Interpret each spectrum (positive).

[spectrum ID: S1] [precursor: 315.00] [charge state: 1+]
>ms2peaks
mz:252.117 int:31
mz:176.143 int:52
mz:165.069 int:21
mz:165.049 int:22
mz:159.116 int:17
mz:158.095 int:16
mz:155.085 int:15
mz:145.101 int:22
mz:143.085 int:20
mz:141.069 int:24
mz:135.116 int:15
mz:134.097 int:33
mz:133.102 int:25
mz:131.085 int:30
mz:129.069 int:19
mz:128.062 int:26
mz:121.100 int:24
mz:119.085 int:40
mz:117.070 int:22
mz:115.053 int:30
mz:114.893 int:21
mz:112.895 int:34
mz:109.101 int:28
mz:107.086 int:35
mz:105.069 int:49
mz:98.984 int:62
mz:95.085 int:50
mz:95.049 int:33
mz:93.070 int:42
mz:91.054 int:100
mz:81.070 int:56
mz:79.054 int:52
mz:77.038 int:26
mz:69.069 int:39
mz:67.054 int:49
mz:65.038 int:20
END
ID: Likely inorganic or metal-containing ion. A better scan would help confirm this. Confidence 0.78. It comes off at 683 s.

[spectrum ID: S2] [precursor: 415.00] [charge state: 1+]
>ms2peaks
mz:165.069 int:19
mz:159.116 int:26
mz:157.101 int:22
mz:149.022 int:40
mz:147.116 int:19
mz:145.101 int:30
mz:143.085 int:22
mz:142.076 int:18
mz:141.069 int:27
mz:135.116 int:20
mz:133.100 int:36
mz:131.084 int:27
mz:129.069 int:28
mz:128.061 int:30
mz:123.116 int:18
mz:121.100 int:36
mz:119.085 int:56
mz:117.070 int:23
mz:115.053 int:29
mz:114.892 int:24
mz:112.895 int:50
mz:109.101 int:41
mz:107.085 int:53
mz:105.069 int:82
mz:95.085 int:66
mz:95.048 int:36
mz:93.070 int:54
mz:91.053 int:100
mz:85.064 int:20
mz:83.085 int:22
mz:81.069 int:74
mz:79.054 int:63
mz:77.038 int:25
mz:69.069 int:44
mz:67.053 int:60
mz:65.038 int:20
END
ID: Likely inorganic or metal-containing ion. A better scan would help confirm this. Confidence 0.78. It comes off at 683 s.

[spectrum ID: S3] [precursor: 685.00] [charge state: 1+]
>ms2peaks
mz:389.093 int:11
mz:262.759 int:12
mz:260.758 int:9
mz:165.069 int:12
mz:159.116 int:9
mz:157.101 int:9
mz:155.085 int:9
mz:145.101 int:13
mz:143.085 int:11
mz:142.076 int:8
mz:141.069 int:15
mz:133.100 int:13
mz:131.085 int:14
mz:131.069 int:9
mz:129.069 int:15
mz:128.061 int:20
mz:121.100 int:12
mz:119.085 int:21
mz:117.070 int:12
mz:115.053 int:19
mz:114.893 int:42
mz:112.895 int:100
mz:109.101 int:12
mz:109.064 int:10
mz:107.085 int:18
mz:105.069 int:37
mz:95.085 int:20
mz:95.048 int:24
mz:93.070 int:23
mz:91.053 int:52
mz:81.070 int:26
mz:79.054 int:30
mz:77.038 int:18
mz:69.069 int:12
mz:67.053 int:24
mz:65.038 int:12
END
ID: Likely inorganic or metal-containing ion. A better scan would help confirm this. Confidence 0.78. It comes off at 684 s.

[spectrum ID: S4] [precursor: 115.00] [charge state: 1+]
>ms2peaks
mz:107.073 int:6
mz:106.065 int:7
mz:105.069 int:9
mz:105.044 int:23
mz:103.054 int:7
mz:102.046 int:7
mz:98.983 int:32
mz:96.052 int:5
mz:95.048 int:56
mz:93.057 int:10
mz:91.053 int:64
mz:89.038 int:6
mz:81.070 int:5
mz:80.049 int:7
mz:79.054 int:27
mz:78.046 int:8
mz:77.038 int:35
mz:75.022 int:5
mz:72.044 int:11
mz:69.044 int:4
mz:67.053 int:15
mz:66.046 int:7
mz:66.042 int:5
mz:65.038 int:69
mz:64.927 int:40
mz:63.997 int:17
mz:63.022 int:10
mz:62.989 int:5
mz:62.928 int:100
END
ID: Formula: undetermined. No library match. It comes off at 684 s.

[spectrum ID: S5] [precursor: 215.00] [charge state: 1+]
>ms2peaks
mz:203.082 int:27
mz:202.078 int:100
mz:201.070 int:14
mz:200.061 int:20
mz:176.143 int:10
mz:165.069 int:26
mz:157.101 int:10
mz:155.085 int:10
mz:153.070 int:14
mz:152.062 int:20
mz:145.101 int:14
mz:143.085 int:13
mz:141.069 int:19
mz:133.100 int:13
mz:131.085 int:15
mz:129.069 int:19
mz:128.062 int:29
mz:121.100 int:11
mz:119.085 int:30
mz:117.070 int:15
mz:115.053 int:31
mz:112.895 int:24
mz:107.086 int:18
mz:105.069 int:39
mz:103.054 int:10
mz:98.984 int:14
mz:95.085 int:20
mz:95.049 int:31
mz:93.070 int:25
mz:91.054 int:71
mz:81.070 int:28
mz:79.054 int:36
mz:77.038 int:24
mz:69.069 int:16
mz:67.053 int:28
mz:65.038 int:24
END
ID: Low-mass fragments fit 95.049 C6H7O+, 91.054 C7H7+, 65.038 C5H5+. Commonly read as 91.054 (benzyl or tropylium), though other structures fit. Formula: undetermined. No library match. It comes off at 684 s.

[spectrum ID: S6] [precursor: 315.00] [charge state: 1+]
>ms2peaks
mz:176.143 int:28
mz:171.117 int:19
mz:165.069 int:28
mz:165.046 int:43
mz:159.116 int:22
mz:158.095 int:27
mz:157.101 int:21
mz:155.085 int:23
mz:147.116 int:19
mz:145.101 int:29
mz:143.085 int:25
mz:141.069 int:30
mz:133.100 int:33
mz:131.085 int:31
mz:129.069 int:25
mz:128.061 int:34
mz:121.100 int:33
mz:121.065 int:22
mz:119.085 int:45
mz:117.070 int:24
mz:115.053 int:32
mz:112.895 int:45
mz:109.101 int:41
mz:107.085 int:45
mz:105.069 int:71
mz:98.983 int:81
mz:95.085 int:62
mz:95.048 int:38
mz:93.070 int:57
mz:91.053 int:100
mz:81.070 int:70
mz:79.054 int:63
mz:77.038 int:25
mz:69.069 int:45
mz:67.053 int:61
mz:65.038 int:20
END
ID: Likely inorganic or metal-containing ion. A better scan would help confirm this. Confidence 0.78. It comes off at 684 s.

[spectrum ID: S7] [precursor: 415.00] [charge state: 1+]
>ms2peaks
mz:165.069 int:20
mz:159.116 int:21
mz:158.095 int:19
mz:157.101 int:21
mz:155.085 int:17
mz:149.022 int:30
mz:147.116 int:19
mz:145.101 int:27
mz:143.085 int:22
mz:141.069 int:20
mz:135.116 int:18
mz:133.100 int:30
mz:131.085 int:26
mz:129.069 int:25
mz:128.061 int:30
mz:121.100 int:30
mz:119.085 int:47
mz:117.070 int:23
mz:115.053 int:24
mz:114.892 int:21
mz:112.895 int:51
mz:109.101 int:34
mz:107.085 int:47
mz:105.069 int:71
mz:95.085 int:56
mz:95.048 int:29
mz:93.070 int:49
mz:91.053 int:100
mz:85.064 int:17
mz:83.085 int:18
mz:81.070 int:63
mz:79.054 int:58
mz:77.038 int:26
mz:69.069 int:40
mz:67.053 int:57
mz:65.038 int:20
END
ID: Likely inorganic or metal-containing ion. A better scan would help confirm this. Confidence 0.78. It comes off at 684 s.

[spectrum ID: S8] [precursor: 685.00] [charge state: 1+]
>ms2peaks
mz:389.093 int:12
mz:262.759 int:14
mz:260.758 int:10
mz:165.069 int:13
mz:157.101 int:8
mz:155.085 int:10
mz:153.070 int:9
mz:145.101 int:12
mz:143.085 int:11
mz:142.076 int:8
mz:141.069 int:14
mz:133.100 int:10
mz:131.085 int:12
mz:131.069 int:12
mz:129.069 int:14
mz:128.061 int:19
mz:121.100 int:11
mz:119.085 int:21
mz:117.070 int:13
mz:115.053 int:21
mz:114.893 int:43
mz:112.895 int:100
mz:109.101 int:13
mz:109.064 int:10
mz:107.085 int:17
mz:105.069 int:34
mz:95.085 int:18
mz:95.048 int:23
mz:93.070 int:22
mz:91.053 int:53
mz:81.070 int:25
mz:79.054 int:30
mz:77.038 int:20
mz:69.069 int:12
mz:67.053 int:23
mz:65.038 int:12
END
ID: Likely inorganic or metal-containing ion. A better scan would help confirm this. Confidence 0.78. It comes off at 684 s.

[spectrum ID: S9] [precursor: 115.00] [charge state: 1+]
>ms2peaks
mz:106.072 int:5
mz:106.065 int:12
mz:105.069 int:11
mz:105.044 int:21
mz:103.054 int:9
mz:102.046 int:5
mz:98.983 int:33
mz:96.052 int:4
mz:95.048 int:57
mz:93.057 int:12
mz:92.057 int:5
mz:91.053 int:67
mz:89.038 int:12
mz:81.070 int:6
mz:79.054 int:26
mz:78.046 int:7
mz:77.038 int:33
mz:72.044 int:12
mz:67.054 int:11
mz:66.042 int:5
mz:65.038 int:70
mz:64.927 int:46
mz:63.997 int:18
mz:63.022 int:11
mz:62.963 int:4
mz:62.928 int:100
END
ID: Formula: undetermined. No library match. It comes off at 684 s.

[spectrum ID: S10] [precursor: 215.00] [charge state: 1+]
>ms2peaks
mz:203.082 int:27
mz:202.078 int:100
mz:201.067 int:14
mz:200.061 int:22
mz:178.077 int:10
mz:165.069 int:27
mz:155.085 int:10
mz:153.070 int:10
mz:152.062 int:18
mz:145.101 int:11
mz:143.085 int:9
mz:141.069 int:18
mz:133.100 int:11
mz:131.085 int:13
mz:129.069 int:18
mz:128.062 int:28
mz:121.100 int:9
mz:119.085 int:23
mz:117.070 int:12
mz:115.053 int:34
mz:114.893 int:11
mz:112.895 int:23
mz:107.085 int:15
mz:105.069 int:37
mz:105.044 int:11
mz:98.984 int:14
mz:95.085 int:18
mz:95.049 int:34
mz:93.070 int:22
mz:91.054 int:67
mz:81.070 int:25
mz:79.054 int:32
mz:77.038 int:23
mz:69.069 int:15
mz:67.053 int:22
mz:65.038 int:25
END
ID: Low-mass fragments fit 95.049 C6H7O+, 91.054 C7H7+, 65.038 C5H5+. Commonly read as 91.054 (benzyl or tropylium), though other structures fit. Formula: undetermined. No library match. It comes off at 684 s.

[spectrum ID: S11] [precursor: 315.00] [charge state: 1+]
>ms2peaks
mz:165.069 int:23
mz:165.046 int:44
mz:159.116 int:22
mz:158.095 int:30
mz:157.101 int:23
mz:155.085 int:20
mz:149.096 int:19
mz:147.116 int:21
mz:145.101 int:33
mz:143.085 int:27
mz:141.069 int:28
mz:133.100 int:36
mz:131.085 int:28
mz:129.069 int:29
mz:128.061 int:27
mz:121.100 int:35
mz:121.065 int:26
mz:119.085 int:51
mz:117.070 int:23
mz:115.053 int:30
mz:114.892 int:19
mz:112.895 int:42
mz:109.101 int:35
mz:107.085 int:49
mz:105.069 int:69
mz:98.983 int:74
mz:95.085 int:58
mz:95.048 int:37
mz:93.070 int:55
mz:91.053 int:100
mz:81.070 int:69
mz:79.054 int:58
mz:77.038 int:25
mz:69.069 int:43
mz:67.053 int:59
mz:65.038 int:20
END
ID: Likely inorganic or metal-containing ion. A better scan would help confirm this. Confidence 0.78. It comes off at 684 s.

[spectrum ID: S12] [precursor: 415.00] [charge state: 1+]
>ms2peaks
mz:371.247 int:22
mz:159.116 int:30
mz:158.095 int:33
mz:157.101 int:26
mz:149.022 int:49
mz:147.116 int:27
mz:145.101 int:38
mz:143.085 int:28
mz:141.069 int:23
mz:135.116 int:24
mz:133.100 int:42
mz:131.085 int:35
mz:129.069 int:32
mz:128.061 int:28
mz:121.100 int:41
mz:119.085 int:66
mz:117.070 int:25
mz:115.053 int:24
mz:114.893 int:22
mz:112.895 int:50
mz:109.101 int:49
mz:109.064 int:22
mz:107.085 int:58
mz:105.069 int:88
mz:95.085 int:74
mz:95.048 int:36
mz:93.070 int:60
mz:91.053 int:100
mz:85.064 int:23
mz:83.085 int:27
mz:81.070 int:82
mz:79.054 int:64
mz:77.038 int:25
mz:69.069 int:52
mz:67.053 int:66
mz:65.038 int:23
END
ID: Likely inorganic or metal-containing ion. A better scan would help confirm this. Confidence 0.78. It comes off at 684 s.

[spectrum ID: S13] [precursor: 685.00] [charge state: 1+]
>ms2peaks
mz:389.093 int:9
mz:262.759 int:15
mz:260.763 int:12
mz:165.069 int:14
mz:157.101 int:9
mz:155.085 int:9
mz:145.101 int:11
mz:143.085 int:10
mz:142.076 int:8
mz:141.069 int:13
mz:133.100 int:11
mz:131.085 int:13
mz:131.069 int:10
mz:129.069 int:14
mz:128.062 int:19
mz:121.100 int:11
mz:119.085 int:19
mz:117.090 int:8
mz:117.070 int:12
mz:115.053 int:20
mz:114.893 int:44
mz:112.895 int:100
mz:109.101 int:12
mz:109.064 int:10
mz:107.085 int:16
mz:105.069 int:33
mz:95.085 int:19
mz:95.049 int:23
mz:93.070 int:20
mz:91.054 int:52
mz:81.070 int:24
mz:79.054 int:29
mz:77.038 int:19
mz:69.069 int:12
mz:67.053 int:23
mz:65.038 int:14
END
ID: Likely inorganic or metal-containing ion. A better scan would help confirm this. Confidence 0.78. It comes off at 684 s.

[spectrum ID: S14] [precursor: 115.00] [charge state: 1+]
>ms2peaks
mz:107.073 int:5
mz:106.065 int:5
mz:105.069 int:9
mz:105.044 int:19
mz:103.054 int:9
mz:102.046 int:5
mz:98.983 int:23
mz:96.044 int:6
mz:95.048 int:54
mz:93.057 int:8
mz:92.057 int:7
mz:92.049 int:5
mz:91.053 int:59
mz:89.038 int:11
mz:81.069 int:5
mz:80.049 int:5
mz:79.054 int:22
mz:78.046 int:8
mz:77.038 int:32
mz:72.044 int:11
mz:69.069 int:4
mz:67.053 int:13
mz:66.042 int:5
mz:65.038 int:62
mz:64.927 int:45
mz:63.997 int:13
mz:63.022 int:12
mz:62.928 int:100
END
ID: Formula: undetermined. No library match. It comes off at 685 s.

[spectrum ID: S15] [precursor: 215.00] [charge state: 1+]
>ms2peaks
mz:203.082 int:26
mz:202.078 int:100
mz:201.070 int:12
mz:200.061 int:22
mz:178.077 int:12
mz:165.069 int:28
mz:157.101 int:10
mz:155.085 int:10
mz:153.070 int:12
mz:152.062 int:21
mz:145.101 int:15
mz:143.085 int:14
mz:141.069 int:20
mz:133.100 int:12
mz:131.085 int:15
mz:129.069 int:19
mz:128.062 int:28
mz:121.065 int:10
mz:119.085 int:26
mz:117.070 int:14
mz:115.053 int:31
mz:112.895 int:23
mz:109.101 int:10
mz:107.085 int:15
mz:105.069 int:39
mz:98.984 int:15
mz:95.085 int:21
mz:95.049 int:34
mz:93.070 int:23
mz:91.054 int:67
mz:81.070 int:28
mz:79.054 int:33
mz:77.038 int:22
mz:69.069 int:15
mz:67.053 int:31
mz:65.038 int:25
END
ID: Low-mass fragments fit 95.049 C6H7O+, 91.054 C7H7+, 65.038 C5H5+. Commonly read as 91.054 (benzyl or tropylium), though other structures fit. Formula: undetermined. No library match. It comes off at 685 s.

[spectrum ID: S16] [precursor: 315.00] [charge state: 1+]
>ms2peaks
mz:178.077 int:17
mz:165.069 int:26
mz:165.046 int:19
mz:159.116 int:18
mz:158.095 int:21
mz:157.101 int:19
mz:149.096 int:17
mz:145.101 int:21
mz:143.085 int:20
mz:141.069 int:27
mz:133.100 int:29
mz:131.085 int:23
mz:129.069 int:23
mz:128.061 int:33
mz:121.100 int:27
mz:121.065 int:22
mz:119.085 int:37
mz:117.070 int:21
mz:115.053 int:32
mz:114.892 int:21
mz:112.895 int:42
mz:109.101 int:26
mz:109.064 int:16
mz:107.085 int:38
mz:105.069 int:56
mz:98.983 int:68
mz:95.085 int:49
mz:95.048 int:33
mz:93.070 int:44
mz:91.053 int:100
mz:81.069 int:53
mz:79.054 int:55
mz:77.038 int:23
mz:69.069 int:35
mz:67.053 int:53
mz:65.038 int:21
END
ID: Likely inorganic or metal-containing ion. A better scan would help confirm this. Confidence 0.78. It comes off at 685 s.

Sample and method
Source given for the study: Water
Method: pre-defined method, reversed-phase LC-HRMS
Material: river water passive sampler extract
Repository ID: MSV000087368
